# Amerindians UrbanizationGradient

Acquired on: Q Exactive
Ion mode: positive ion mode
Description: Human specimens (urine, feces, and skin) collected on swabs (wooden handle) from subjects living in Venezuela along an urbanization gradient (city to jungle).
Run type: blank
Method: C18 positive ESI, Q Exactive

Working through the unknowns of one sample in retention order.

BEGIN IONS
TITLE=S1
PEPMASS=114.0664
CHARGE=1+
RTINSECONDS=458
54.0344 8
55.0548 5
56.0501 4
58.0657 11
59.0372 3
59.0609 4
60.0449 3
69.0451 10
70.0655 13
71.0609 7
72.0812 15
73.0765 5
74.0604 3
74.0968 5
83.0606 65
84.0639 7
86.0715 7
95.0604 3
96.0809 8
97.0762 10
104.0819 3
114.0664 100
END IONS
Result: Likely formula C4H7N3O ([M+H]+, ion C4H8N3O+).

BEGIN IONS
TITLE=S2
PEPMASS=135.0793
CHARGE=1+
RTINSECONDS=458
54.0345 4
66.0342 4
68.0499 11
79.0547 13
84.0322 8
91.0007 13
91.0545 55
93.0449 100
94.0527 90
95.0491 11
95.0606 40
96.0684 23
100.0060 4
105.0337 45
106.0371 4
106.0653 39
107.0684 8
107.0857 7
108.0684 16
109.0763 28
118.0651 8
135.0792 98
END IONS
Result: Neutral losses: HCN to 108.0684. Small ions: 107.0857 C8H11+, 106.0653 C7H8N+, 95.0606 C5H7N2+, 95.0491 C6H7O+, 93.0449 C5H5N2+, 91.0545 C7H7+, 79.0547 C6H7+, 68.0499 C4H6N+. Often a marker: 91.0545 (benzyl or tropylium); isomers are possible.

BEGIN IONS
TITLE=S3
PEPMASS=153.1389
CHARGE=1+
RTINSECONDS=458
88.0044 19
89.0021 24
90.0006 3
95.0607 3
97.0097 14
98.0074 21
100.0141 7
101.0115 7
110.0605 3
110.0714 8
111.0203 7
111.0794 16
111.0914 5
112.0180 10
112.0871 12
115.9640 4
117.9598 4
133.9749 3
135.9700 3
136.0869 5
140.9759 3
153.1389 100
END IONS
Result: Composition C9H17N2+; not identified further. This scan alone may not settle the call. Some main peaks are unassigned, so the spectrum may be mixed.

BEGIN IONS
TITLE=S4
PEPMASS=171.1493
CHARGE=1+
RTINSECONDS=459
55.0186 2
55.0548 7 C4H7+
62.9821 4
69.0703 6 C5H9+
72.0448 40 C3H6NO+
83.0858 14 C6H11+
84.0446 9 C4H6NO+
89.0711 70 C3H9N2O+
95.0128 3
96.0162 2
97.0651 7 C6H9O+
97.1014 2
100.0758 12 C5H10NO+
100.1121 7 C6H14N+
111.0916 2
113.1074 2
126.1278 2
128.1430 4 C8H18N+
130.0505 8
148.9772 2
154.1347 4
171.1494 100 C9H19N2O+ (precursor)
END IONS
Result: Tentatively 3-Cyclohexyl-1,1-dimethylurea, CN(C)C(=O)NC1CCCCC1 or a related isomer (C9H18N2O, [M+H]+). (p = 0.57).
Chance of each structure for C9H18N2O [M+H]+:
3-Cyclohexyl-1,1-dimethylurea, CN(C)C(=O)NC1CCCCC1: 45%
something else: 55%

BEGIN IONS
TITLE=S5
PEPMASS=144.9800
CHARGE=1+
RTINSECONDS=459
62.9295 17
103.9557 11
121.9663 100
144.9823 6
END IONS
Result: Likely inorganic or metal-containing ion. This scan alone may not settle the call. (p = 0.69)

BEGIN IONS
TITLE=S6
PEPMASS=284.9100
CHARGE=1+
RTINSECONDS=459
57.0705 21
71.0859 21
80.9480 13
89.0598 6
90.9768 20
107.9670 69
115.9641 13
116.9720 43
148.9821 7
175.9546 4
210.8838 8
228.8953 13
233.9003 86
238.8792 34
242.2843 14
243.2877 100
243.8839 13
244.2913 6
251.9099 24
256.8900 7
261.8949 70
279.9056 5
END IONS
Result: Likely inorganic or metal-containing ion. (p = 0.80)

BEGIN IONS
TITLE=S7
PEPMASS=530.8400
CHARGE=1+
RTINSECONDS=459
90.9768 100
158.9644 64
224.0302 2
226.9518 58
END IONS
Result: Probably not a sample metabolite as such: salt cluster ion, C5H9O12Cl2Na7K+. (p = 0.85)

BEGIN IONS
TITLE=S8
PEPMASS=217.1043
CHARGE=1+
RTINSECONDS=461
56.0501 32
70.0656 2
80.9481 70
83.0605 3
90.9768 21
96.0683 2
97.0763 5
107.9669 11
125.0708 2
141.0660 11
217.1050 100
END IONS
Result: Likely inorganic or metal-containing ion. This scan alone may not settle the call. (p = 0.77)

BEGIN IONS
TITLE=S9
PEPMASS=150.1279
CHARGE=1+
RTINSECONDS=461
58.0657 15 C3H8N+
87.0041 2
91.0544 100 C7H7+
92.0577 3
109.0761 3
150.1280 98 C10H16N+ (precursor)
END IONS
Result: [M]+ of C10H16N; best candidate, uncertain: Benzyltrimethylammonium, C[N+](C)(C)Cc1ccccc1. (p = 0.64).
Chance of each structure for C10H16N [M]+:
Benzyltrimethylammonium, C[N+](C)(C)Cc1ccccc1: 64%
something else: 36%

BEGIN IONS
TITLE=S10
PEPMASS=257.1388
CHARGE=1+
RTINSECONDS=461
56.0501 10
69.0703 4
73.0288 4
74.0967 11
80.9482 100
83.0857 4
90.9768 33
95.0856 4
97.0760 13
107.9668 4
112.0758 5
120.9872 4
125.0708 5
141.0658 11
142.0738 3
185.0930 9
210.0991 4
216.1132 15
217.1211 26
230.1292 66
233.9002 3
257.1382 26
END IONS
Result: Best ion formula, uncertain: C13H21O5+. This spectrum alone may not be enough to confirm it. Some main peaks are unassigned, so the spectrum may be mixed.

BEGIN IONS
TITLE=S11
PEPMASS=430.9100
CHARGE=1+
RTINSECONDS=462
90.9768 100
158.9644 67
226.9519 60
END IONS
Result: Likely inorganic or metal-containing ion. (p = 0.80)

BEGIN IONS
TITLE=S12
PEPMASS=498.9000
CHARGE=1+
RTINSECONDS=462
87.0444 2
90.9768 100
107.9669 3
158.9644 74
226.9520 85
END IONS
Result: Probably not a sample metabolite as such: salt cluster ion, C7H3O10F6Na6+. (p = 0.96)

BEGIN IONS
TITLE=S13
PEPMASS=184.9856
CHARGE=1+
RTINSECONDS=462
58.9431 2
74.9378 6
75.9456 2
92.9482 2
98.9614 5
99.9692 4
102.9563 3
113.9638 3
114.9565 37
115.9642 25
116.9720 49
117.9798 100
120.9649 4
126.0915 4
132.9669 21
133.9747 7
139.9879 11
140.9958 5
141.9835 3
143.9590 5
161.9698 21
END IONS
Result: Likely inorganic or metal-containing ion. (p = 0.80)

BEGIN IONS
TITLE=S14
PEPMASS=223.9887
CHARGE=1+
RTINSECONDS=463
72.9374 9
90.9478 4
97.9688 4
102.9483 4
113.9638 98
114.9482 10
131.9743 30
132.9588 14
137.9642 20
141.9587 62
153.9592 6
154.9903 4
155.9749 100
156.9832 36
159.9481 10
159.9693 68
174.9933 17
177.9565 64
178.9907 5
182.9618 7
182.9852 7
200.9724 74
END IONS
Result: Likely inorganic or metal-containing ion. (p = 0.80)

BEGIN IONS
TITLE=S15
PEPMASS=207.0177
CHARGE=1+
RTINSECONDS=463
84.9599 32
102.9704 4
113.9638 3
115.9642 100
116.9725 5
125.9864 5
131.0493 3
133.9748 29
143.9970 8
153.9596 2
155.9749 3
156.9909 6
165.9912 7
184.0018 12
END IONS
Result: Likely inorganic or metal-containing ion. (p = 0.80)
